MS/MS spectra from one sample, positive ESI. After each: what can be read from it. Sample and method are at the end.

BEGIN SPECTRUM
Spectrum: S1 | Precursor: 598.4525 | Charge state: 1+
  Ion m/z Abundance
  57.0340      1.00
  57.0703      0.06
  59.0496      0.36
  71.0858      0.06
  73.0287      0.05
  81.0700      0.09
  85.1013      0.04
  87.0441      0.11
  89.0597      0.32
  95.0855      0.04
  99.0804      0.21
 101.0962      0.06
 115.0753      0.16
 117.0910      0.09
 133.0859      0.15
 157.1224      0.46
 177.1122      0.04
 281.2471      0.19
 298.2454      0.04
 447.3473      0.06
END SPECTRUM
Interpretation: Fragments: 157.1224 C9H17O2+, 59.0496 C3H7O+, 57.0340 C3H5O+. Likely formula C30H60O10 ([M+NH4]+, ion C30H64NO10+). (p = 0.81). tR 6.2 min.
Structure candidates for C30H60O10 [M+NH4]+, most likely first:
  C=CCOCC(C)OCC(C)OCC(C)OCC(C)OCC(C)OCC(C)OCC(C)OCC(C)OCC(C)O (in silico): 0.07
  C=CCOC(C)COC(C)COC(C)COC(C)COC(C)COC(C)COC(C)COC(C)COC(C)CO (in silico): 0.04
  something else: 0.89

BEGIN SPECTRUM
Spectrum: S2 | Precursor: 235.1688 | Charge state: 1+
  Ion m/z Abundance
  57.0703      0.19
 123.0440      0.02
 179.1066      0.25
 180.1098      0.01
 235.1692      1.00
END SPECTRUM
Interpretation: Precursor loses C4H8 to 179.1066. Fragments: 179.1066 C11H15O2+, 123.0440 C7H7O2+, 57.0703 C4H9+. [M+H]+ of C15H22O2, probably 3,5-Ditert-butyl-4-hydroxybenzaldehyde, CC(C)(C)c1cc(C=O)cc(C(C)(C)C)c1O. (p = 0.88). tR 6.2 min.
Structure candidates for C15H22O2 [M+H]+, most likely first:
  3,5-Ditert-butyl-4-hydroxybenzaldehyde, CC(C)(C)c1cc(C=O)cc(C(C)(C)C)c1O: 0.88
  3,5-Di-tert-butylsalicylaldehyde, CC(C)(C)c1cc(C=O)c(O)c(C(C)(C)C)c1: 0.06
  something else: 0.06

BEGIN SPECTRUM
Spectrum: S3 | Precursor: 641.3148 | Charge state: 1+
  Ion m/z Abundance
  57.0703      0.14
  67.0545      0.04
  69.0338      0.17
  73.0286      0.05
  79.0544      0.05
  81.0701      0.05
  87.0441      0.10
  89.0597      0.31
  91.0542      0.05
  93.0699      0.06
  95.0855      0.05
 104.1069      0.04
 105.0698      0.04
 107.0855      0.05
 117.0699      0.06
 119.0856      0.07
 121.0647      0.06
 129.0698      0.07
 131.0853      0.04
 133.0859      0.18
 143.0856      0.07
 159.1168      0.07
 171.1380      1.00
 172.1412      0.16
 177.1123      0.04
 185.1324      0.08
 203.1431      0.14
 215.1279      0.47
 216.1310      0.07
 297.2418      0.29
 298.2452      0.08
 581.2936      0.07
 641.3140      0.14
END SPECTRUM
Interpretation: Low-mass fragments fit 171.1380 C10H19O2+, 159.1168 C12H15+, 129.0698 C10H9+, 119.0856 C9H11+, 89.0597 C4H9O2+, 87.0441 C4H7O2+, 69.0338 C4H5O+, 57.0703 C4H9+. Possible markers: 89.0597 (polyethylene glycol unit). Formula candidates: C32H49O13+ 0.32. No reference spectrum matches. tR 6.2 min.

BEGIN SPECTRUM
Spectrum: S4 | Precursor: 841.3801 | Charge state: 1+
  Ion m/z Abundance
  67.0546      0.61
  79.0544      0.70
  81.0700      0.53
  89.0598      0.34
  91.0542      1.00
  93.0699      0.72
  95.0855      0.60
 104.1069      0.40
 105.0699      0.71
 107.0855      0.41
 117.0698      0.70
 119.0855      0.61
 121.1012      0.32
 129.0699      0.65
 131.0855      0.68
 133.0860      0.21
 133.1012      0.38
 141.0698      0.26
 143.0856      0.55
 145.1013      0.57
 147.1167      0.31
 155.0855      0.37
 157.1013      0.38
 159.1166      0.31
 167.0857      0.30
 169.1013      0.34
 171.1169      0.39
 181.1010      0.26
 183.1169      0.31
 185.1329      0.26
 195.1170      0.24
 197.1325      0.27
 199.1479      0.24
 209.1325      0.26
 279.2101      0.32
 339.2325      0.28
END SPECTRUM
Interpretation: Low-mass fragments fit 131.0855 C10H11+, 129.0699 C10H9+, 119.0855 C9H11+, 117.0698 C9H9+, 105.0699 C8H9+, 93.0699 C7H9+, 91.0542 C7H7+, 79.0544 C6H7+. Possible markers: 91.0542 (benzyl or tropylium). Formula: undetermined. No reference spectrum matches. tR 6.2 min.

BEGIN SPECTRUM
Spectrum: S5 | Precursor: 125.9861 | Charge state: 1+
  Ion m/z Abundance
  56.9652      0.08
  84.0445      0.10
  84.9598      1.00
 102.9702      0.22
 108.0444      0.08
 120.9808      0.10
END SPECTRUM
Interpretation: Likely calcium adduct ion: CaC3H4NO2+. (p = 0.65). tR 6.2 min.

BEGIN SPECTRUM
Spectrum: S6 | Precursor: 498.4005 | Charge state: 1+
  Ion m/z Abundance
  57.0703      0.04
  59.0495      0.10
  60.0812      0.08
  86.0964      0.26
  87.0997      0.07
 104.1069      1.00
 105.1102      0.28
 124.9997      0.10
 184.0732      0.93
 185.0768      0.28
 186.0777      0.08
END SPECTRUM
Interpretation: Low-mass fragments fit 104.1069 C5H14NO+, 86.0964 C5H12N+, 60.0812 C3H10N+, 59.0495 C3H7O+. Possible markers: 104.1069 (choline). Formula: undetermined. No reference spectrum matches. tR 6.2 min.

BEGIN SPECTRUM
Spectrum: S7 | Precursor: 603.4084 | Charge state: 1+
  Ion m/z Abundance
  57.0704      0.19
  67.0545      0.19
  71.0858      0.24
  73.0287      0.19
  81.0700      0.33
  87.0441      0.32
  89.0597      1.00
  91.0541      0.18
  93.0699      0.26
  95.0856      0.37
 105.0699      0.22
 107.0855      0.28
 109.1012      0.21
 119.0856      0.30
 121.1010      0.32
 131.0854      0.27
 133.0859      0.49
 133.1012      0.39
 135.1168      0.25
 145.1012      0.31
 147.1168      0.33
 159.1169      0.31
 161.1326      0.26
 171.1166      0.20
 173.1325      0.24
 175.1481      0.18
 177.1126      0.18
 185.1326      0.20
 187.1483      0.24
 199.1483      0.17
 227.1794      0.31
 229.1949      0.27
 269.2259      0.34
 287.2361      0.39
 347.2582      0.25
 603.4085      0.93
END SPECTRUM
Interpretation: Low-mass fragments fit 159.1169 C12H15+, 147.1168 C11H15+, 145.1012 C11H13+, 121.1010 C9H13+, 95.0856 C7H11+, 89.0597 C4H9O2+, 87.0441 C4H7O2+, 81.0700 C6H9+. Possible markers: 89.0597 (polyethylene glycol unit). Formula: undetermined. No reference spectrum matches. tR 6.2 min.

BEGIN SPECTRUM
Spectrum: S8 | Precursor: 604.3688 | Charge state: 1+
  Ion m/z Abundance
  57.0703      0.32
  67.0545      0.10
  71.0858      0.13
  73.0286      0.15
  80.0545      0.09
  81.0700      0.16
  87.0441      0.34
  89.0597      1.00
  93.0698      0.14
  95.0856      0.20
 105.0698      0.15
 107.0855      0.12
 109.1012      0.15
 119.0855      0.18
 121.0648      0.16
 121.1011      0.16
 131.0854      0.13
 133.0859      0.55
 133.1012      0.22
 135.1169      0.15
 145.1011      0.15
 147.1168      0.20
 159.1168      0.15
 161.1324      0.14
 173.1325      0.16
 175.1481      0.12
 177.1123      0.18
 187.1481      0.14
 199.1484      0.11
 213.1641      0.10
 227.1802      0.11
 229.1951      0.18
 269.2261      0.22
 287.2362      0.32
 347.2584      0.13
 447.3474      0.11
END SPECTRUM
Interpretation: Fragment formulas: 287.2362 C20H31O+, 269.2261 C20H29+, 147.1168 C11H15+, 89.0597 C4H9O2+, 87.0441 C4H7O2+, 57.0703 C4H9+. Tentative composition C30H54NO11+. (p = 0.64). tR 6.2 min.

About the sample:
Species: Homo sapiens
Instrument: Q Exactive
Study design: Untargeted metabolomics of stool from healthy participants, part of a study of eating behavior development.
Extract: ethanol-water (9:1)
Material: stool
Clinical group: healthy
Method: C18 RP-UHPLC, Q Exactive, positive mode
Title: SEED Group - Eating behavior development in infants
Keywords: Metabolomics
MassIVE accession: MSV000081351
